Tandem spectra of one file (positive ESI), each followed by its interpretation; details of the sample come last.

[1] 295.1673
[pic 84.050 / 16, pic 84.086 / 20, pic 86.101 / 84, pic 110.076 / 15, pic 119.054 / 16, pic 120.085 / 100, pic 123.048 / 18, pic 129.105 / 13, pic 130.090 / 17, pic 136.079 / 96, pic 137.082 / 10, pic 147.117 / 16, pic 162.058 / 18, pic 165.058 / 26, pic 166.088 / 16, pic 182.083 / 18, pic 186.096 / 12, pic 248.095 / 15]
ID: Ion formula C15H23N2O4+; adduct and structure open. A better scan would help confirm this. Some main peaks are unassigned, so the spectrum may be mixed. RT 2.6 min.

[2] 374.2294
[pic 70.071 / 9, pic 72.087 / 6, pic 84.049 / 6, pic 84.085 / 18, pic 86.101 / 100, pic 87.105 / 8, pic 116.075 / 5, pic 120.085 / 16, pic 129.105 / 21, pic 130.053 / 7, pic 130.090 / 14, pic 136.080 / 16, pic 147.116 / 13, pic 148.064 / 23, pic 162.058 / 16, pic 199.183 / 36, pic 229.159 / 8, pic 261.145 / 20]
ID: Ion formula probably C17H32N3O6+. A better scan would help confirm this. Some main peaks are unassigned, so the spectrum may be mixed. RT 2.8 min.

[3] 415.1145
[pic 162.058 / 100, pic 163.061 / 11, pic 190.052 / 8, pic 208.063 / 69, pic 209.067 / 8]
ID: Fragments: 208.063 C10H10NO4+, 190.052 C10H8NO3+. Ion formula C20H19N2O8+; adduct and structure open. Some main peaks are unassigned, so the spectrum may be mixed. RT 2.6 min.

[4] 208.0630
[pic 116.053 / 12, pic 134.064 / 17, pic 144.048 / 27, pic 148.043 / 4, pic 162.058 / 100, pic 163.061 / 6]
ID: Precursor loses CH2O2 to 162.058, CH2O2 + H2O to 144.048, C2H2O3 to 134.064. Ion formula probably C7H14NO4S+. A better scan would help confirm this. RT 2.6 min.

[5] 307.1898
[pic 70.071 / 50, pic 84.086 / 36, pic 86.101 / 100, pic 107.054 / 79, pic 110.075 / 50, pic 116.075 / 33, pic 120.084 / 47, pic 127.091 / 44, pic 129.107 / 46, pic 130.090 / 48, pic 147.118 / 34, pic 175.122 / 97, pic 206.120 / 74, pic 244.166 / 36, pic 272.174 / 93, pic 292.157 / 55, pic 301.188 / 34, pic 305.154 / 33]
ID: Unknown. RT 2.8 min.

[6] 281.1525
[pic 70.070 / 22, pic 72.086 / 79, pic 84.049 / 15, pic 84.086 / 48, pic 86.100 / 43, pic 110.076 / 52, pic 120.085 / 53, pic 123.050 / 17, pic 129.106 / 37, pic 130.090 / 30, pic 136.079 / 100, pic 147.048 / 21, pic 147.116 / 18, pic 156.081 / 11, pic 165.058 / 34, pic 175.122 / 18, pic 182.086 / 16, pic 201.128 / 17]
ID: Ion formula probably C14H21N2O4+. Some main peaks are unassigned, so the spectrum may be mixed. RT 2.6 min.

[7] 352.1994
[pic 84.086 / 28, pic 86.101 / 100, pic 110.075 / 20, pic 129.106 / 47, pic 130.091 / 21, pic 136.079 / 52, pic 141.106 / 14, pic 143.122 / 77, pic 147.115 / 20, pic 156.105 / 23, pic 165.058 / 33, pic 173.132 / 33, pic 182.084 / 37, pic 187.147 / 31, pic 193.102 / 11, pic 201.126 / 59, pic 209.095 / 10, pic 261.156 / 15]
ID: No annotation. RT 2.9 min.

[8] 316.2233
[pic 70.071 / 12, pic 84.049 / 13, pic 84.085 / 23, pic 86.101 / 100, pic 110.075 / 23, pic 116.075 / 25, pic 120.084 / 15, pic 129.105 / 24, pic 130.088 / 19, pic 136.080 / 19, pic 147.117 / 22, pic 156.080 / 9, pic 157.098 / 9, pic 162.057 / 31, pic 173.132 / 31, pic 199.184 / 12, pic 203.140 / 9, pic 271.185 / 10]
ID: Ion formula probably C15H30N3O4+. A better scan would help confirm this. Some main peaks are unassigned, so the spectrum may be mixed. RT 2.8 min.

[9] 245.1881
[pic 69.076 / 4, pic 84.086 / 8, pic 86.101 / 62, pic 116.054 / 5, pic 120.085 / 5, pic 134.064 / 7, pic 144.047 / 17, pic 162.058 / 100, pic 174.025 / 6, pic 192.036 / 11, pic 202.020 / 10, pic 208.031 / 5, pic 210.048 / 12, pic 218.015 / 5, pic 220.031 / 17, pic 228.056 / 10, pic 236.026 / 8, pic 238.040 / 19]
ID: Ion formula probably C12H25N2O3+. A better scan would help confirm this. Some main peaks are unassigned, so the spectrum may be mixed. RT 2.7 min.

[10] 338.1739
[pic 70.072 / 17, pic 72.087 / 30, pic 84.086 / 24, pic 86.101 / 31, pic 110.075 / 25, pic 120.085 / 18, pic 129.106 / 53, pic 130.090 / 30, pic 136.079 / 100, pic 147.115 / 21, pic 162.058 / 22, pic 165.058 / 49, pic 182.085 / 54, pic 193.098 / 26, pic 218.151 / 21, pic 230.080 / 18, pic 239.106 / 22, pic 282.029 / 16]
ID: Fragments: 239.106 C11H15N2O4+, 230.080 C8H12N3O5+, 218.151 C9H20N3O3+, 193.098 C10H13N2O2+, 147.115 C6H15N2O2+. Ion formula probably C16H24N3O5+. Some main peaks are unassigned, so the spectrum may be mixed. RT 2.6 min.

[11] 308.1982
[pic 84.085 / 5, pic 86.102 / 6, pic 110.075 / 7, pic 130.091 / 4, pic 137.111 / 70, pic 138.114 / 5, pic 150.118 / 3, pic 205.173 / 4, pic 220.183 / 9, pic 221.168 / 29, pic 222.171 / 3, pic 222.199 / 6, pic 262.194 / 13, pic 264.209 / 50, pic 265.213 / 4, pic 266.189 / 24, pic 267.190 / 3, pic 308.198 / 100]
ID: Precursor loses C2H2O to 266.189, CO2 to 264.209, CH2O2 to 262.194. Likely formula C16H25N3O3 ([M+H]+, ion C16H26N3O3+). A better scan would help confirm this. (p = 0.79). RT 2.5 min.

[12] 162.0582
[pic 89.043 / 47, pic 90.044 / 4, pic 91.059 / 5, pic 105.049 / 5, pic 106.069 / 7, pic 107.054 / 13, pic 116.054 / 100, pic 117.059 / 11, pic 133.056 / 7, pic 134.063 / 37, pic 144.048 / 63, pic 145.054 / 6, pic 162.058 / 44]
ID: Precursor loses H2O to 144.048, CO to 134.063, CH2O2 to 116.054. Ion formula probably C6H12NO2S+. A better scan would help confirm this. (p = 0.85). RT 2.7 min.

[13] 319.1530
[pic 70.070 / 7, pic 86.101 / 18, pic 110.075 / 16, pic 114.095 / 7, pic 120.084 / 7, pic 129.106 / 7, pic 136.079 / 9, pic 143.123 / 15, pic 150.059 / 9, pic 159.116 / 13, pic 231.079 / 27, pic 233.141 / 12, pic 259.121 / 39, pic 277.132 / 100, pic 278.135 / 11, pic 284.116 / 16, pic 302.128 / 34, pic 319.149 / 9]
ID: Precursor loses NH3 to 302.128. Ion formula probably C14H19N6O3+. A better scan would help confirm this. (p = 0.74). RT 2.9 min.

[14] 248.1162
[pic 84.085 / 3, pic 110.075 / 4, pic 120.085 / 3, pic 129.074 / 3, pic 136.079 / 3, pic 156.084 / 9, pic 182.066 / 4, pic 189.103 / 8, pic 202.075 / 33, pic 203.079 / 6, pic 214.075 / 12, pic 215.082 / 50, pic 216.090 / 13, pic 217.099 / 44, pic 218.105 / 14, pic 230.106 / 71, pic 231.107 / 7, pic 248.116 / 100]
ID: Precursor loses H2O to 230.106, C2H6O to 202.075. Ranked ion formulas (unconfirmed): C11H22NOS2+ (score 0.36, explains 67%). RT 2.5 min.

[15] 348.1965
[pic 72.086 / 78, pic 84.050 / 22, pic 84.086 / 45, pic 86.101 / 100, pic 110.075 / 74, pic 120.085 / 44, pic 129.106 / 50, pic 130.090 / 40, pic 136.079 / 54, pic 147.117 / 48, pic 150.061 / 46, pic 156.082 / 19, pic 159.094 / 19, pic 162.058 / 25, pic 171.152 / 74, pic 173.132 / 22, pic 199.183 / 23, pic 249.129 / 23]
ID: Not annotated. RT 2.8 min.

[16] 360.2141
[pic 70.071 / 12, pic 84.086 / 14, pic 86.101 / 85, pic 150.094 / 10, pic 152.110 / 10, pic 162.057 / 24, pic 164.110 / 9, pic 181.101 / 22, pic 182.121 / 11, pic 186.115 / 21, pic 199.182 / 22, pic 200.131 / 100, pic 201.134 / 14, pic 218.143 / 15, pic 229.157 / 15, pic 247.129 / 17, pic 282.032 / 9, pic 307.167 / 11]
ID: Assigned ions: 200.131 C10H18NO3+, 199.182 C11H23N2O+, 162.057 C9H8NO2+. Ion formula probably C16H30N3O6+. (p = 0.61). RT 2.7 min.
Candidates for C16H29N3O6 [M+H]+, with the chance of each: Ile-Ile-Asp, CCC(C)C(N)C(=O)NC(C(=O)NC(CC(=O)O)C(=O)O)C(C)CC (15%) | Leu-Leu-Asp, CC(C)CC(N)C(=O)NC(CC(C)C)C(=O)NC(CC(=O)O)C(=O)O (8%) | Leu-Ile-Asp, CCC(C)C(NC(=O)C(N)CC(C)C)C(=O)NC(CC(=O)O)C(=O)O (8%) | Ile-Leu-Asp, CCC(C)C(N)C(=O)NC(CC(C)C)C(=O)NC(CC(=O)O)C(=O)O (7%) | Ile-Asp-Ile, CCC(C)C(N)C(=O)NC(CC(=O)O)C(=O)NC(C(=O)O)C(C)CC (5%) | other (57%)

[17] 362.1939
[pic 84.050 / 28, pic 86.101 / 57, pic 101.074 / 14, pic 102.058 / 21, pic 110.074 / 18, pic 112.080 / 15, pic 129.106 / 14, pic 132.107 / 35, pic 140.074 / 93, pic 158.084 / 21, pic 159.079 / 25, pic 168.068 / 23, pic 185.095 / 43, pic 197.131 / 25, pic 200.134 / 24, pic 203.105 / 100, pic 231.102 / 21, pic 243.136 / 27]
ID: Peaks explained: 203.105 C8H15N2O4+, 185.095 C8H13N2O3+. Likely formula C15H27N3O7 ([M+H]+, ion C15H28N3O7+). RT 2.5 min.

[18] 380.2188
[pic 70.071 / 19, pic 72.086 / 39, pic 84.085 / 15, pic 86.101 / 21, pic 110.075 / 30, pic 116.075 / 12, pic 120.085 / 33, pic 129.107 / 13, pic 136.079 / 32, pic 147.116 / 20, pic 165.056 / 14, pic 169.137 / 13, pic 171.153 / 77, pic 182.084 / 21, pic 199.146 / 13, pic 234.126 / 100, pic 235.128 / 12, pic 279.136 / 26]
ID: Ion formula probably C19H30N3O5+. A better scan would help confirm this. Some main peaks are unassigned, so the spectrum may be mixed. RT 2.9 min.

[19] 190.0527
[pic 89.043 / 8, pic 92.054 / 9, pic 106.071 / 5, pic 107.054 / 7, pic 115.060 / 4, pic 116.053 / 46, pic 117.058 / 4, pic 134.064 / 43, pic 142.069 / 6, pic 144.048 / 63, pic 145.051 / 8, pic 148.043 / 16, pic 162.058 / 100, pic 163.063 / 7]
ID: Likely metal adduct ion. (p = 0.68). RT 2.7 min.

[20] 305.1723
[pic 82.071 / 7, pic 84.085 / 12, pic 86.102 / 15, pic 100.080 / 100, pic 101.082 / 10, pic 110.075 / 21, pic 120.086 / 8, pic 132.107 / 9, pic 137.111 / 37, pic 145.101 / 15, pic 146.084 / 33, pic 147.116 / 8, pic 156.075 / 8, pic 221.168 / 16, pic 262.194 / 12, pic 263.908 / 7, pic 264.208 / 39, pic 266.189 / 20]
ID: Ion formula probably C13H25N2O6+. A better scan would help confirm this. Some main peaks are unassigned, so the spectrum may be mixed. RT 2.4 min.

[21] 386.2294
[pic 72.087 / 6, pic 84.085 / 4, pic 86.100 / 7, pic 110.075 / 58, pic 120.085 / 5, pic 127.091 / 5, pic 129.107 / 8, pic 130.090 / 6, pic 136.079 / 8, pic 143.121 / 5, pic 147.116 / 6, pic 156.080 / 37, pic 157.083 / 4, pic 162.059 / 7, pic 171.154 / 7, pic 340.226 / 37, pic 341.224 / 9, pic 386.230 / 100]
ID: Precursor loses CH2O2 to 340.226. Ion formula probably C18H32N3O6+. A better scan would help confirm this. RT 2.8 min.

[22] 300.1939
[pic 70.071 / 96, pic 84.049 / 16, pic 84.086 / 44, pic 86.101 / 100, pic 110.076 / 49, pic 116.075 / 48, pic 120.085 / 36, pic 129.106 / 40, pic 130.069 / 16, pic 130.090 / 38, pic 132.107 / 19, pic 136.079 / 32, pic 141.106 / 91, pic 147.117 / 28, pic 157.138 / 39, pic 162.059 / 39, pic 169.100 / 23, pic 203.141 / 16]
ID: Ion formula probably C14H26N3O4+. A better scan would help confirm this. Some main peaks are unassigned, so the spectrum may be mixed. RT 2.8 min.

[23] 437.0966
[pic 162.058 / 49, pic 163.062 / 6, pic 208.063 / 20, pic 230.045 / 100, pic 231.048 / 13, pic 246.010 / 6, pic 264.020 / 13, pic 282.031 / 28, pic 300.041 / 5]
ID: Fragments: 230.045 C10H9NNaO4+, 208.063 C10H10NO4+. Ion formula probably C20H18N2NaO8+. (p = 0.87). RT 2.7 min.

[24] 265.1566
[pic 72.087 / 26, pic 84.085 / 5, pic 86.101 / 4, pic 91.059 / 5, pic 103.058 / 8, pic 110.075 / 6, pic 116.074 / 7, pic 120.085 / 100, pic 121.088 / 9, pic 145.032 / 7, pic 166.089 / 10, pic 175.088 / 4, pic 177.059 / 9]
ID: Peaks explained: 175.088 C10H11N2O+, 166.089 C9H12NO2+. Likely formula C14H20N2O3 ([M+H]+, ion C14H21N2O3+). Some main peaks are unassigned, so the spectrum may be mixed. RT 2.8 min.

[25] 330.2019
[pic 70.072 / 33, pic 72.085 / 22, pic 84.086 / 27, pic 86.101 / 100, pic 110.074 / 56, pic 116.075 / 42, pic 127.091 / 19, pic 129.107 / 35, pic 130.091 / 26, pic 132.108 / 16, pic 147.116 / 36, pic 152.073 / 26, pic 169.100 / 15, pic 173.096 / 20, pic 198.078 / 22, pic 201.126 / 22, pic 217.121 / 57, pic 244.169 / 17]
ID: Ion formula probably C15H28N3O5+. A better scan would help confirm this. Some main peaks are unassigned, so the spectrum may be mixed. RT 2.6 min.

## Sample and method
Organism: Mus musculus
MS platform: impact
Preparation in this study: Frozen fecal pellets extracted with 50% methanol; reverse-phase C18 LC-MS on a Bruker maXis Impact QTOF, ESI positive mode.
Health: Chagas disease (infected)
Extract: 50% methanol
Latitude and longitude as deposited: 32.84 N, 117.26 W
Material: feces
Infection phase: post
Time: day 28 post-infection
Treatment: Trypanosoma cruzi infection (CL+Luc)
Method: LC-MS C18 positive ESI, maXis Impact
MassIVE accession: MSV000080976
